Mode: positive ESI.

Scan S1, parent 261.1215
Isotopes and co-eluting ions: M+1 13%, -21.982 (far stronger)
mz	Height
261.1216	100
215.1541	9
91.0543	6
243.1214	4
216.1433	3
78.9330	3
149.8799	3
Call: Best ion formula, uncertain: C12H18N2NaO3+. RT = 1352 s Energy setting: 40.

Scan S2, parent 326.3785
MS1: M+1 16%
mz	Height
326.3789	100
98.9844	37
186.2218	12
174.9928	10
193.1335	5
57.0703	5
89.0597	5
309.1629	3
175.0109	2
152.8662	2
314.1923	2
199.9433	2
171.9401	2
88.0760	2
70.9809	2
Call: Ion formula C22H48N+; adduct and structure open. RT = 1352 s Energy setting: 40.

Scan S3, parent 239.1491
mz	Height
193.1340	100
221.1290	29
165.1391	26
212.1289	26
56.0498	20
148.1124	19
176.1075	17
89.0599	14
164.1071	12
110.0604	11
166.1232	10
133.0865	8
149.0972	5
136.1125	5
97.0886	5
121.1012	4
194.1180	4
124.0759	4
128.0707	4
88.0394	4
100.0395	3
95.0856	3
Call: By mass alone: 166.1232 C10H16NO+, 165.1391 C10H17N2+, 164.1071 C10H14NO+, 133.0865 C6H13O3+, 110.0604 C6H8NO+, 89.0599 C4H9O2+, 56.0498 C3H6N+. No confident formula. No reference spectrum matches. The spectrum may be mixed. RT = 1352 s Energy setting: 40.

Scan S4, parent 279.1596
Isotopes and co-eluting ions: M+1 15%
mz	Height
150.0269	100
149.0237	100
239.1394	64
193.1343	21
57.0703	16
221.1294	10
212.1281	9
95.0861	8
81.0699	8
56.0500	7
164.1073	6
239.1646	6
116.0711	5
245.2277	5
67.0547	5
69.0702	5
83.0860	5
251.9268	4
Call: Ion formula C16H23O4+; adduct and structure open. Some main peaks are unassigned, so the spectrum may be mixed. RT = 1353 s Energy setting: 40.

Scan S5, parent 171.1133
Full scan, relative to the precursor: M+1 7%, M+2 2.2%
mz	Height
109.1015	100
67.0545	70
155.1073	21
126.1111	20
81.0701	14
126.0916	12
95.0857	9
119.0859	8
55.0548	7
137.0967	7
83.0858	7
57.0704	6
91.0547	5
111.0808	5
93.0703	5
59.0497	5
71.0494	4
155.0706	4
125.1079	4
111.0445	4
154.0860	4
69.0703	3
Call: Ion formula C8H15N2O2+; adduct and structure open. RT = 1353 s Energy setting: 40.

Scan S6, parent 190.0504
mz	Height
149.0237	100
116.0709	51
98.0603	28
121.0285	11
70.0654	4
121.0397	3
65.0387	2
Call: Best ion formula, uncertain: C10H8NO3+. Confidence 0.86. The spectrum may be mixed. RT = 1353 s Energy setting: 40.
Annotated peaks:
149.0237: C8H5O3+ (C2H3N lost)
121.0285: C7H5O2+ (C3H3NO lost)

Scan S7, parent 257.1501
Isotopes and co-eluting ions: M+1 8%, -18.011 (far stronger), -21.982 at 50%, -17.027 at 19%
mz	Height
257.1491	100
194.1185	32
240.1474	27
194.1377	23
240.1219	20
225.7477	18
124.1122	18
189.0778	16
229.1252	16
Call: Best ion formula, uncertain: C12H21N2O4+. The call may need more than this one scan. RT = 1354 s Energy setting: 40.

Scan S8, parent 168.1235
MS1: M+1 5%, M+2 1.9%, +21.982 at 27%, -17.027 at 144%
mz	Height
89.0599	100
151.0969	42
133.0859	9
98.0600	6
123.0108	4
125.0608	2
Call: [M+NH4]+ of C6H14O4; a weak lead is Triethylene glycol, OCCOCCOCCO or something close to it. Class: Organooxygen compounds. Confidence 0.52. RT = 1354 s Energy setting: 40.
Ranked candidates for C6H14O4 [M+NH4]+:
49% Triethylene glycol, OCCOCCOCCO
51% something else
Annotated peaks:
151.0969: C6H15O4+ (NH3 lost)
133.0859: C6H13O3+ (H2O + NH3 lost)
89.0599: C4H9O2+ (C2H9NO2 lost)

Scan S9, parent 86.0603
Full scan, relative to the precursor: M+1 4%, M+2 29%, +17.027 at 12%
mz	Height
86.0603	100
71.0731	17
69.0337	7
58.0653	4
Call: Ion formula C4H8NO+; adduct and structure open. May be an in-source fragment. RT = 1354 s Energy setting: 40.

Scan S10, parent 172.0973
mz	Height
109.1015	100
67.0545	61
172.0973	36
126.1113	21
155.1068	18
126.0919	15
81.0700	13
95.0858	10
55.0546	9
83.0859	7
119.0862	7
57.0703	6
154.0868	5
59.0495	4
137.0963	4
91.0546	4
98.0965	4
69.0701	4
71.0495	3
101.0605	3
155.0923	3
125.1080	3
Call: Ion formula C8H14NO3+; adduct and structure open. The spectrum may be mixed. RT = 1354 s Energy setting: 40.

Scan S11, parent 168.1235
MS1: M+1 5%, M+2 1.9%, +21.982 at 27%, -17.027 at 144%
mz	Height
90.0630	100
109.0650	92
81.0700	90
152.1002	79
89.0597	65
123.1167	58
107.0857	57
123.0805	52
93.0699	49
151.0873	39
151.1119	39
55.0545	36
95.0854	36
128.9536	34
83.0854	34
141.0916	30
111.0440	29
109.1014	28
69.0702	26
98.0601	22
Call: Ion formula C6H18NO4+; adduct and structure open. Another ion of the same compound would help confirm this. Some main peaks are unassigned, so the spectrum may be mixed. RT = 1354 s Energy setting: 40.

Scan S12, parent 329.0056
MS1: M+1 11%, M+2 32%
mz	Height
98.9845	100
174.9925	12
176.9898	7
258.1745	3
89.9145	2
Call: Best ion formula, uncertain: C9H19Cl3O4P+. Class: Organic phosphoric acids and derivatives. What was isolated is the M+2 isotope of that ion. Confidence 0.86. RT = 1354 s Energy setting: 40.

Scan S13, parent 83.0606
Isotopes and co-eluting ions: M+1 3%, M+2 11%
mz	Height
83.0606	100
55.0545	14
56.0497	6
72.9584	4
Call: C4H7N2+; most likely C4H6N2 as [M+H]+. No structure assigned. RT = 1355 s Energy setting: 40.

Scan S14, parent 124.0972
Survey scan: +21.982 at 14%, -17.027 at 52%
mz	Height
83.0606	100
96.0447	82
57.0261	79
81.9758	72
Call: Best ion formula, uncertain: C4H14NO3+. Another ion of the same compound would help confirm this. RT = 1355 s Energy setting: 40.

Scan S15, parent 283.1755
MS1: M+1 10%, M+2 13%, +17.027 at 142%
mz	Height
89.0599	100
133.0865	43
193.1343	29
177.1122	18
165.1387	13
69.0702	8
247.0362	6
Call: Tentatively Hexaethylene glycol, OCCOCCOCCOCCOCCOCCO (C12H26O7, [M+H]+). Class: Organooxygen compounds. Confidence 0.62. RT = 1355 s Energy setting: 40.
Ranked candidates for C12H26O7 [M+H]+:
62% Hexaethylene glycol, OCCOCCOCCOCCOCCOCCO
38% something else
Annotated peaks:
177.1122: C8H17O4+
133.0865: C6H13O3+
89.0599: C4H9O2+
69.0702: C5H9+

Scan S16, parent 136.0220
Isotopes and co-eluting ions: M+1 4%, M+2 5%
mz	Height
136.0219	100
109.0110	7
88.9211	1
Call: Ion formula C7H6NS+; adduct and structure open. This scan alone may not settle the call. Confidence 0.92. RT = 1356 s Energy setting: 40.
Annotated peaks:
136.0219: C7H6NS+ precursor
109.0110: C6H5S+ (HCN lost)

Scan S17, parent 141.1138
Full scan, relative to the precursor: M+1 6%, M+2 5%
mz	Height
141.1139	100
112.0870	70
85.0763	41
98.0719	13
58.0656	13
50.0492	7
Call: Likely Methenamine, C1N2CN3CN1CN(C2)C3 or a close isomer (C6H12N4, [M+H]+). Class: Diazinanes. Confidence 0.89. RT = 1357 s Energy setting: 40.
Ranked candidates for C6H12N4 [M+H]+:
45% Methenamine, C1N2CN3CN1CN(C2)C3
55% something else
Annotated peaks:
141.1139: C6H13N4+ precursor
112.0870: C5H10N3+ (CH3N lost)
98.0719: C4H8N3+ (C2H5N lost)
85.0763: C4H9N2+ (C2H4N2 lost)
58.0656: C3H8N+ (C3H5N3 lost)

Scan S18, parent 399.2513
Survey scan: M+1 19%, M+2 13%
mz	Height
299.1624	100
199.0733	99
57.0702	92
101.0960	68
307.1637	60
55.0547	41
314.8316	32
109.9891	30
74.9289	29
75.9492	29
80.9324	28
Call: Tentatively Tri(butoxyethyl)phosphate, CCCCOCCOP(=O)(OCCOCCCC)OCCOCCCC (C18H39O7P, [M+H]+). Class: Organic phosphoric acids and derivatives. Confidence 0.66. RT = 1357 s Energy setting: 40.
Ranked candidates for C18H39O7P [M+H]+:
66% Tri(butoxyethyl)phosphate, CCCCOCCOP(=O)(OCCOCCCC)OCCOCCCC
34% something else
Annotated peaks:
299.1624: C12H28O6P+
199.0733: C6H16O5P+
101.0960: C6H13O+
57.0702: C4H9+
55.0547: C4H7+

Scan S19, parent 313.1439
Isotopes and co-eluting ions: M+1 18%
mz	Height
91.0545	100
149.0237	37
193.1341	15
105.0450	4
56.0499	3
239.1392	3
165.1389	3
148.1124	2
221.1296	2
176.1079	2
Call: Likely Benzyl butyl phthalate, CCCCOC(=O)c1ccccc1C(=O)OCc1ccccc1 or a close isomer (C19H20O4, [M+H]+). Class: Benzene and substituted derivatives. Confidence 0.85. RT = 1358 s Energy setting: 40.
Ranked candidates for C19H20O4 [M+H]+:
85% Benzyl butyl phthalate, CCCCOC(=O)c1ccccc1C(=O)OCc1ccccc1
15% something else
Annotated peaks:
149.0237: C8H5O3+
91.0545: C7H7+

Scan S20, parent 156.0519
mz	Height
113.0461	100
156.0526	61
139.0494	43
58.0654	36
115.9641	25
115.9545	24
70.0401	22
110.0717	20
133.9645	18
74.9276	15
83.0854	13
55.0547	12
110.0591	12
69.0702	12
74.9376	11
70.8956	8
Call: Best ion formula, uncertain: C4H6N5O2+. The call may need more than this one scan. The spectrum may be mixed. RT = 1358 s Energy setting: 40.

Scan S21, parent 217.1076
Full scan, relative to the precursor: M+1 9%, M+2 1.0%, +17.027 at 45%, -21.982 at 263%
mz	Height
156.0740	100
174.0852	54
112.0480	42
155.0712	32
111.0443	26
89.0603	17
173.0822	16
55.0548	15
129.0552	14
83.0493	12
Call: Ion formula C10H17O5+; adduct and structure open. Another ion of the same compound would help confirm this. Some main peaks are unassigned, so the spectrum may be mixed. RT = 1359 s Energy setting: 40.

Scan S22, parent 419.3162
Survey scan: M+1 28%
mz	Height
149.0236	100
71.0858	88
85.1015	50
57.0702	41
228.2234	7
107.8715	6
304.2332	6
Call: C26H43O4+; most likely C26H42O4 as [M+H]+. No structure assigned. Class: Benzene and substituted derivatives. Confidence 0.98. RT = 1359 s Energy setting: 40.
Ranked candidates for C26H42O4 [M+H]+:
30% Diisononyl phthalate, CC(C)CCCCCCOC(=O)c1ccccc1C(=O)OCCCCCCC(C)C
5% Bis(3,5,5-trimethylhexyl) phthalate, CC(CCOC(=O)c1ccccc1C(=O)OCCC(C)CC(C)(C)C)CC(C)(C)C
3% bis(2,4-dimethylheptyl) benzene-1,2-dicarboxylate, CCCC(C)CC(C)COC(=O)c1ccccc1C(=O)OCC(C)CC(C)CCC
62% something else
Annotated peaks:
149.0236: C8H5O3+
85.1015: C6H13+
71.0858: C5H11+
57.0702: C4H9+

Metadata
Acquired on: Thermo Q Exactive HF-X Orbitrap
Study design: Mice were infected intraperitoneally with Escherichia coli and serum was collected 48 hours later to study changes in microbial metabolites. Infected mice are compared with uninfected controls by non-targeted metabolomics.
Method: positive ion data-dependent MS/MS
Run type: pooled QC
Sample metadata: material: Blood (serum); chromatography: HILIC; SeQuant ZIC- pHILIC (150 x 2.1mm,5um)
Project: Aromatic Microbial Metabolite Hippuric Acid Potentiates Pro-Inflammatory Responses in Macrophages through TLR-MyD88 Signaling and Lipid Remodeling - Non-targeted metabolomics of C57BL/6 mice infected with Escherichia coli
